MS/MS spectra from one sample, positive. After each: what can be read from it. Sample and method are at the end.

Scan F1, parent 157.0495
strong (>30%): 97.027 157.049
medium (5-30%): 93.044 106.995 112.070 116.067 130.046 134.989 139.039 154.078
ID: Best ion formula, uncertain: C7H9O4+. A better scan would help confirm this. Some main peaks are unassigned, so the spectrum may be mixed. Elutes at 42 s.

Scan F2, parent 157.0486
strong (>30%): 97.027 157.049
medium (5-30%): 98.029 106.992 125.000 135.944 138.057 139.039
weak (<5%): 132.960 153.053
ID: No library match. No confident formula. Neutral losses: C2H4O2 to 97.027. Low-mass fragments fit 139.039 C7H7O3+. Elutes at 43 s.

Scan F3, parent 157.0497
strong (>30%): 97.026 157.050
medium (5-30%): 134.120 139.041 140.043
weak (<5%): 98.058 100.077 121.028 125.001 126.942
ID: Best ion formula, uncertain: C7H9O4+. A better scan would help confirm this. Elutes at 44 s.

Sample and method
Source: Homo sapiens
Instrument: maXis
Study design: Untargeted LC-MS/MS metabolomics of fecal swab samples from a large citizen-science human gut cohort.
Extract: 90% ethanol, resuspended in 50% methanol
Material: feces
Clinical group: unhealthy (not otherwise specified)
Project: AmericanGut3K dataset
